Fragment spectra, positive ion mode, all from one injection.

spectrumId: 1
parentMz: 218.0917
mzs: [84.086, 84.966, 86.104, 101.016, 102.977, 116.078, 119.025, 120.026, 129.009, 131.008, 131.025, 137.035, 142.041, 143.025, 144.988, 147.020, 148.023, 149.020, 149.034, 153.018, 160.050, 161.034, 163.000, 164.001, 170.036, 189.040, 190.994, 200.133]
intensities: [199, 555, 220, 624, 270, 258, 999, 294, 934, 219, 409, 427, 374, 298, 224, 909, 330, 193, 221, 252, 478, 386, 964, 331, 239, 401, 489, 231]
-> No annotation. Retention 0.4 min.

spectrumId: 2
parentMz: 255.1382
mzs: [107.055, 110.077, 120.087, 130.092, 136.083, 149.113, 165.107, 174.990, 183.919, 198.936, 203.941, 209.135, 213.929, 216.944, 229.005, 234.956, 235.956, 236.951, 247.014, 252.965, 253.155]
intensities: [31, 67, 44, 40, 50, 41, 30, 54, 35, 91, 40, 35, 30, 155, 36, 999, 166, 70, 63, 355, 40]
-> Likely inorganic or metal-containing ion. Retention 1.1 min.

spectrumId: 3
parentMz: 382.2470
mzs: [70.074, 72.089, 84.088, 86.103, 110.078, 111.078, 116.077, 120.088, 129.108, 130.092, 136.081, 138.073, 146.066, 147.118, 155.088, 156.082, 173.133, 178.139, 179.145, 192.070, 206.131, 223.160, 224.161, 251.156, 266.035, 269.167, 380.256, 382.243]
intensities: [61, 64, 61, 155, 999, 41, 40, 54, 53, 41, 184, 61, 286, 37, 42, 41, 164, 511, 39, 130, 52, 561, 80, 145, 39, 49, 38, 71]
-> Tentative composition C18H32N5O4+. Some main peaks are unassigned, so the spectrum may be mixed. Retention 3.0 min.

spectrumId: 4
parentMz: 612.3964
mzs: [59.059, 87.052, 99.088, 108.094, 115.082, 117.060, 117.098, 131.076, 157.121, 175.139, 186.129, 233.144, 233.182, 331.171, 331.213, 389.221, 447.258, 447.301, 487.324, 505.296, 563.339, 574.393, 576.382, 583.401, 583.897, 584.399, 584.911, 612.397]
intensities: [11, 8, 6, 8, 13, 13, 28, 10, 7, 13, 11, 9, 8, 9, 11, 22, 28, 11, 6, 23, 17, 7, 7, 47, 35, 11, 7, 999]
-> Precursor loses CO to 584.399. Small ions: 59.059 C2H7N2+. Retention 8.1 min.

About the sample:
Organism or sample type: Mus musculus
MS platform: impact
Run details: extract: 50% methanol; material: feces; method: LC-MS C18 positive ESI, maXis Impact; infection phase: post; time: day 3 post-infection; latitude and longitude as deposited: 32.84 N, 117.26 W; health: Chagas disease (infected); treatment: Trypanosoma cruzi infection (CL+Luc)
MassIVE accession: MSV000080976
